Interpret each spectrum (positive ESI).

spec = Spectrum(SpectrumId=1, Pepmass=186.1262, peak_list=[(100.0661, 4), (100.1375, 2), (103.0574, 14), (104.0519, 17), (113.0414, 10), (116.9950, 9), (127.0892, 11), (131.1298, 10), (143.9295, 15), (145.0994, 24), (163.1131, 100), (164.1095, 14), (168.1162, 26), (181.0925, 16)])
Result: Mass differences fit H2O to 168.1162. RT 3.7 min.

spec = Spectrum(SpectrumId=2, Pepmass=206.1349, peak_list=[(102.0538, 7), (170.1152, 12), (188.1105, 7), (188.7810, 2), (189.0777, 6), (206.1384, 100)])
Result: Mass differences fit 2 H2O to 170.1152. RT 4.2 min.

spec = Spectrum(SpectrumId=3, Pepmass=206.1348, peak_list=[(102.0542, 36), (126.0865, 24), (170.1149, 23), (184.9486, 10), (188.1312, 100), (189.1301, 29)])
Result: Mass differences fit 2 H2O to 170.1149. RT 4.4 min.

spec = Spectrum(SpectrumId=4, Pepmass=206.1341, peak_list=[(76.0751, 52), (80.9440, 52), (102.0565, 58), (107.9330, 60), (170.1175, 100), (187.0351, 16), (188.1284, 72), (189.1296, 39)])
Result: No annotation. RT 4.5 min.

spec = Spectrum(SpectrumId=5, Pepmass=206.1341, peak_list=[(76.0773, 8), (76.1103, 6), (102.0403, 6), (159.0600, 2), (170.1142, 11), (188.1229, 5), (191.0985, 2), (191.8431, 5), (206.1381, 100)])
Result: Mass differences fit H2O to 188.1229, 2 H2O to 170.1142. Low-mass fragments fit 76.0773 C3H10NO+. RT 4.6 min.

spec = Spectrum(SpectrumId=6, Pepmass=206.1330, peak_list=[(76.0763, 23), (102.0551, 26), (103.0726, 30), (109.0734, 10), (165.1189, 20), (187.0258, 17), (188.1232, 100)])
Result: Mass differences fit H2O to 188.1232. Low-mass fragments fit 76.0763 C3H10NO+. Ranked ion formulas (unconfirmed): C8H20N3OS+ (score 0.29, explains 55%). RT 5.1 min.

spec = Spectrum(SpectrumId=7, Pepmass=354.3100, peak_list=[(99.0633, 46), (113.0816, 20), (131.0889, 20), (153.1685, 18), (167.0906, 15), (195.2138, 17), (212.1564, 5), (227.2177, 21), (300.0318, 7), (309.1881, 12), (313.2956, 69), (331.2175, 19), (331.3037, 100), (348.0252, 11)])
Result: Composition C23H41NNa+; not identified further. This ion alone may not settle the call. Much of the strong signal is not assigned to this ion. RT 6.4 min.

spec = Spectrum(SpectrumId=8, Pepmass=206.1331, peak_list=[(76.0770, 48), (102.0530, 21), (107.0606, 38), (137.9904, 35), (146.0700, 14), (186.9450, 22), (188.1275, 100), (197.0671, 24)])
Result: Low-mass fragments fit 76.0770 C3H10NO+. RT 6.4 min.

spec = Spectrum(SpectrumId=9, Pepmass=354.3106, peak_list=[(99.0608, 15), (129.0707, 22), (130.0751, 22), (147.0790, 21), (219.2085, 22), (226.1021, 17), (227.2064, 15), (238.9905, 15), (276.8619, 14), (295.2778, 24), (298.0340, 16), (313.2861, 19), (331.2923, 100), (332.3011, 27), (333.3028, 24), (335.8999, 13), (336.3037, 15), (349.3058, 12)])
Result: Tentative composition C23H41NNa+. This ion alone may not settle the call. Much of the strong signal is not assigned to this ion. RT 6.5 min.

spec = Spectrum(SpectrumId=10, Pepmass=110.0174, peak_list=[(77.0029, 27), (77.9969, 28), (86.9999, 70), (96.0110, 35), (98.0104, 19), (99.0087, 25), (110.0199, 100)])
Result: Likely magnesium adduct ion: MgC2H7O2Na+. RT 6.7 min.

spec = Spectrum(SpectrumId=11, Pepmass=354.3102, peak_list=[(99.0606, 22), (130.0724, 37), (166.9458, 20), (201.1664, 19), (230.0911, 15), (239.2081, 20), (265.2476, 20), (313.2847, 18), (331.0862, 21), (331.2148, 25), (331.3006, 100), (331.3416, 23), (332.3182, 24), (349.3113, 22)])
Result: Tentative composition C23H41NNa+. This ion alone may not settle the call. Much of the strong signal is not assigned to this ion. RT 6.9 min.

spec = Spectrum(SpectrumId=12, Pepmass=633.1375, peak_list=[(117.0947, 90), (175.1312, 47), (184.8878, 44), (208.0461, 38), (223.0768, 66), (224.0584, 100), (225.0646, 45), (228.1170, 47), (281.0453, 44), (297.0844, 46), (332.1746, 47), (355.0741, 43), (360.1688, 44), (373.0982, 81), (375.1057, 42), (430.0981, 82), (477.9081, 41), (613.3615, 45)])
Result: Tentative composition C27H30NaO16+. This scan alone may not settle the call. RT 8.2 min.
Fragment ions: 175.1312 = C9H19O3+; 223.0768 = C15H11O2+; 297.0844 = C10H17O10+

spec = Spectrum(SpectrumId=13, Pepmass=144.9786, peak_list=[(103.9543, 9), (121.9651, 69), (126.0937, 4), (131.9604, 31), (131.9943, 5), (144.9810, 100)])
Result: Likely inorganic or metal-containing ion. RT 8.3 min.

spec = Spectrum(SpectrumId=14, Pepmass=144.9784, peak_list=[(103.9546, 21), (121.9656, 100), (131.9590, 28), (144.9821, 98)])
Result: Likely inorganic or metal-containing ion. RT 8.8 min.

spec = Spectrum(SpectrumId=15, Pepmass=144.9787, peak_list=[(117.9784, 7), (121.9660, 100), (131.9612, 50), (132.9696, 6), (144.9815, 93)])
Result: Likely inorganic or metal-containing ion. This scan alone may not settle the call. RT 8.9 min.

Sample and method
Acquired on: maXis
Sample metadata: run type: blank
Project: skin swabs
